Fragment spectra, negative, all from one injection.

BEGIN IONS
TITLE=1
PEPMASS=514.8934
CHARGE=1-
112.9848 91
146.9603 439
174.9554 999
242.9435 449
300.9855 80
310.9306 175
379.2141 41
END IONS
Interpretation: Likely inorganic or metal-containing ion. A better scan would help confirm this. Confidence 0.78. Retention 7.2 min. Energy setting: 40.

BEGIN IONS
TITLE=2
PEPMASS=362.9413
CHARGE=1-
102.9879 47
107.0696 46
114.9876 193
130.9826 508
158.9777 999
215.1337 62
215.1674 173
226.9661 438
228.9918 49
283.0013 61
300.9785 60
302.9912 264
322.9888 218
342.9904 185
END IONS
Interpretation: Likely inorganic or metal-containing ion. Confidence 0.80. The spectrum may be mixed. Retention 7.1 min. Energy setting: 40.

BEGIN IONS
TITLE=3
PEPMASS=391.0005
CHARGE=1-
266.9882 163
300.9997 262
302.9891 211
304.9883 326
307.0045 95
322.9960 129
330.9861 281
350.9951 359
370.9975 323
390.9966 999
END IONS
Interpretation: Likely metal adduct ion. Confidence 0.57. The spectrum may be mixed. Retention 7.2 min. Energy setting: 40.

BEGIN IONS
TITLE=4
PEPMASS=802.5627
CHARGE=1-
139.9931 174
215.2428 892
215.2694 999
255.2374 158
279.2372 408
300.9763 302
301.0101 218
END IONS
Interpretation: Composition C43H81NO10P-; not identified further. A better scan would help confirm this. Much of the strong signal is not assigned to this ion. Retention 7.1 min. Energy setting: 40.

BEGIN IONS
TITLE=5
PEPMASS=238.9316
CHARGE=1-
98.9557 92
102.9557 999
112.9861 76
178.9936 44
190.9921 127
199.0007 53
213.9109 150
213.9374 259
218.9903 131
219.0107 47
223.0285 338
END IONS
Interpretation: Reads as salt cluster ion (C3H3O6ClNa3-). Confidence 0.93. Retention 7.1 min. Energy setting: 40.

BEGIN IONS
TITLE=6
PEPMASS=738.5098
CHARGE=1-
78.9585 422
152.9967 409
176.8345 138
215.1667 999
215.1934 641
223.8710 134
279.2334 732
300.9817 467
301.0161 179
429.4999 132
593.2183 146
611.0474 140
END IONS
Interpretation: Composition C41H73NO8P-; not identified further. A better scan would help confirm this. Retention 7.1 min. Energy setting: 40.

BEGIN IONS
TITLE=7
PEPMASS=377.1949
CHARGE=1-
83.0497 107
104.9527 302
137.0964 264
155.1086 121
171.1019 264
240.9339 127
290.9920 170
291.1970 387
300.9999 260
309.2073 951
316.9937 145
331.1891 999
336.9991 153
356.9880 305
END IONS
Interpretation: Composition C19H30NaO6-; not identified further. This ion alone may not settle the call. Retention 7.1 min. Energy setting: 40.

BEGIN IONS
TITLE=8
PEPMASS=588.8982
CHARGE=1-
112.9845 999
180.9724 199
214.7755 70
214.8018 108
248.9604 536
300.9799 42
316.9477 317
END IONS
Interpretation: Likely inorganic or metal-containing ion. Confidence 0.80. Retention 7.2 min. Energy setting: 40.

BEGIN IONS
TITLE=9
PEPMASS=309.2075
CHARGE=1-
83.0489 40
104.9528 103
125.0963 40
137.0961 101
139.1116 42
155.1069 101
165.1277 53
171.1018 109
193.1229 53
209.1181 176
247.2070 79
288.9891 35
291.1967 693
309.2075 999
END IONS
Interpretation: No confident formula. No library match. Retention 7.1 min. Energy setting: 40.

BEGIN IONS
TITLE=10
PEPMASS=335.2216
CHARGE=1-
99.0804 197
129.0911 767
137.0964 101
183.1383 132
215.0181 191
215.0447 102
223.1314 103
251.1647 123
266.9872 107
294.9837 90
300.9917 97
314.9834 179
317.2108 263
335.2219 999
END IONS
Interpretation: Ion formula probably C20H31O4-. Confidence 0.77. Retention 7.2 min. Energy setting: 40.
Fragment ions: 99.0804 = C6H11O- | 129.0911 = C7H13O2- | 137.0964 = C9H13O- | 183.1383 = C11H19O2- | 317.2108 = C20H29O3- | 335.2219 = C20H31O4- precursor

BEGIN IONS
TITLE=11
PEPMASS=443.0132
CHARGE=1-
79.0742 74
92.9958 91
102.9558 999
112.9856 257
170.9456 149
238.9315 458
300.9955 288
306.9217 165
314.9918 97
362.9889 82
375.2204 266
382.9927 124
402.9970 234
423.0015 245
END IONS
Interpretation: Likely inorganic or metal-containing ion. Confidence 0.80. The spectrum may be mixed. Retention 7.1 min. Energy setting: 40.

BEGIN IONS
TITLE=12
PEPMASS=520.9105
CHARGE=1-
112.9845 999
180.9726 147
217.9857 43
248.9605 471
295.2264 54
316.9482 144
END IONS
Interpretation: Likely inorganic or metal-containing ion. Confidence 0.80. Retention 7.1 min. Energy setting: 40.

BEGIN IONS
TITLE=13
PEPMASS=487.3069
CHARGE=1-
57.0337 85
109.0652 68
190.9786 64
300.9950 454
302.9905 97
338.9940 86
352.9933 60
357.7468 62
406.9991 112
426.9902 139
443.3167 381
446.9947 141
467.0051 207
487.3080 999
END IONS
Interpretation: No confident formula. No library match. The spectrum may be mixed. Retention 7.2 min. Energy setting: 40.

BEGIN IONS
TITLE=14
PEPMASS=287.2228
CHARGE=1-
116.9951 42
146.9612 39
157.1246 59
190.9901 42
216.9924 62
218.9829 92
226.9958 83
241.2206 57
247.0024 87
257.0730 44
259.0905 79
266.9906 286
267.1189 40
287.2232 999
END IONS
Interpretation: No confident formula. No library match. Retention 7.2 min. Energy setting: 40.

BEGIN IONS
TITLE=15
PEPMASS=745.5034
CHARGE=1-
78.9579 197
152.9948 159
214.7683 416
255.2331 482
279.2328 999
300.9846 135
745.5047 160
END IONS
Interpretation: Composition C40H74O10P-; not identified further. A better scan would help confirm this. Retention 7.2 min. Energy setting: 40.

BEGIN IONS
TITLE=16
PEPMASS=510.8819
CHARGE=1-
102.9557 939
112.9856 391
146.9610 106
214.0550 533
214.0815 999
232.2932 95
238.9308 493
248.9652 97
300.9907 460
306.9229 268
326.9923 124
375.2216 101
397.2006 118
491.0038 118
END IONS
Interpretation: Likely inorganic or metal-containing ion. A better scan would help confirm this. Confidence 0.78. The spectrum may be mixed. Retention 7.2 min. Energy setting: 40.

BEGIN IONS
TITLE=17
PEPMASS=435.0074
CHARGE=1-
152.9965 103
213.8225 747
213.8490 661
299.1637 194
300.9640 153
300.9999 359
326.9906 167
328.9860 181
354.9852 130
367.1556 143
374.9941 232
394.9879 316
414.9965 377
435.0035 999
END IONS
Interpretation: Ion formula probably C14H10F7N2O2S2-. The spectrum may be mixed. Retention 7.2 min. Energy setting: 40.

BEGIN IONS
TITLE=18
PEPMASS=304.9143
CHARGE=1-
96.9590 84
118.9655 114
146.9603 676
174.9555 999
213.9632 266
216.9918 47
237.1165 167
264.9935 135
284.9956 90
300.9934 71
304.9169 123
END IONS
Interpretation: Likely inorganic or metal-containing ion. Confidence 0.80. The spectrum may be mixed. Retention 7.1 min. Energy setting: 40.

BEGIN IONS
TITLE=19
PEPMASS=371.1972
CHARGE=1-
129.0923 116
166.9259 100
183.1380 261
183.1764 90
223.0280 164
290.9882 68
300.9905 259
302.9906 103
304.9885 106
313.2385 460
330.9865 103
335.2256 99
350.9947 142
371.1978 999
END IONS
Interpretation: No confident formula. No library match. The spectrum may be mixed. Retention 7.2 min. Energy setting: 40.

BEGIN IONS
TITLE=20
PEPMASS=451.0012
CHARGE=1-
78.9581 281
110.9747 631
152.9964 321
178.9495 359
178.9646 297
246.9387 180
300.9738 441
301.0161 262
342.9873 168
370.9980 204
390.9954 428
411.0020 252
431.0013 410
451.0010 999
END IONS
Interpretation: Likely inorganic or metal-containing ion. Confidence 0.80. The spectrum may be mixed. Retention 7.1 min. Energy setting: 40.

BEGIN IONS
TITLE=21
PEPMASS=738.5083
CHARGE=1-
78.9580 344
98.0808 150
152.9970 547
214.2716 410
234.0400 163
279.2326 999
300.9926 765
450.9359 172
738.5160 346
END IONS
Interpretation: Composition C41H73NO8P-; not identified further. A better scan would help confirm this. Retention 7.1 min. Energy setting: 40.

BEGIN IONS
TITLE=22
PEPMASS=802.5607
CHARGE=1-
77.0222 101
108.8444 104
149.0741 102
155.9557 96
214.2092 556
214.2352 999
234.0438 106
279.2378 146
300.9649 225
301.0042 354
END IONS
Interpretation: Ion formula probably C43H81NO10P-. Much of the strong signal is not assigned to this ion. Retention 7.2 min. Energy setting: 40.

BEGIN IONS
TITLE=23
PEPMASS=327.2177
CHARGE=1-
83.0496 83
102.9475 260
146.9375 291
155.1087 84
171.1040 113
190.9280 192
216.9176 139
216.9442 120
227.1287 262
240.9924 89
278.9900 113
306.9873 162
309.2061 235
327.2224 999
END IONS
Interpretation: Neutral losses: H2O to 309.2061. No confident formula. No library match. Retention 7.1 min. Energy setting: 40.

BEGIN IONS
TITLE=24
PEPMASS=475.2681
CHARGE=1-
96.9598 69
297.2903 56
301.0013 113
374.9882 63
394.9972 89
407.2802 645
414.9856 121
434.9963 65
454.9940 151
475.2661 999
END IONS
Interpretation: Ion formula probably C25H40NaO7-. This ion alone may not settle the call. The spectrum may be mixed. Retention 7.2 min. Energy setting: 40.

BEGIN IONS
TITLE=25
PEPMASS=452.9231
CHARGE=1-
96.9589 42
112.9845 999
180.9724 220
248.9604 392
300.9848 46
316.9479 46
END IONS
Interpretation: Likely inorganic or metal-containing ion. Confidence 0.80. Retention 7.2 min. Energy setting: 40.

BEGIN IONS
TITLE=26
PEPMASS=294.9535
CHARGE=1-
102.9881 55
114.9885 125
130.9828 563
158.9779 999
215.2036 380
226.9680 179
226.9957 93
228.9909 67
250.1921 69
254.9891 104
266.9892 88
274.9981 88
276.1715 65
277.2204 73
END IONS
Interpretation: Likely inorganic or metal-containing ion. A better scan would help confirm this. Confidence 0.78. The spectrum may be mixed. Retention 7.1 min. Energy setting: 40.

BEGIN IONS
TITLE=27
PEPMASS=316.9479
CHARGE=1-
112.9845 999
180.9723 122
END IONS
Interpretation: Reads as salt cluster ion (C5HO6F6Na2-). Confidence 0.95. Retention 7.2 min. Energy setting: 40.

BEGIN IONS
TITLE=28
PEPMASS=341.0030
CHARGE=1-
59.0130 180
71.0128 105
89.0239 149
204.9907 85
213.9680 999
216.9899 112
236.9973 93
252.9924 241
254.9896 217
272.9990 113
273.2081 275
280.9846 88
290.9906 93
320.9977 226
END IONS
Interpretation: No confident formula. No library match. The spectrum may be mixed. Retention 7.2 min. Energy setting: 40.

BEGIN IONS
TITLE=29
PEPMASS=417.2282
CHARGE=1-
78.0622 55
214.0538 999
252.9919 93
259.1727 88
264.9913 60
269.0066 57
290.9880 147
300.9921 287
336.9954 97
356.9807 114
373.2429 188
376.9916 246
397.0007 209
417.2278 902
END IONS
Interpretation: Composition C24H33O6-; not identified further. A better scan would help confirm this. Much of the strong signal is not assigned to this ion. The spectrum may be mixed. Retention 7.2 min. Energy setting: 40.

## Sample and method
Sample origin: Triticum aestivum
Instrument: Thermo Q Exactive HF-X Orbitrap
This injection: strain: Zhoumai 22; extract: 80% methanol; method: negative polarity, C18; material: grain; chromatography: Reversed phase; Thermo Hypersil GOLD C18 (100 x 2.1mm, 1.9um); cultivar: ZM22
Project: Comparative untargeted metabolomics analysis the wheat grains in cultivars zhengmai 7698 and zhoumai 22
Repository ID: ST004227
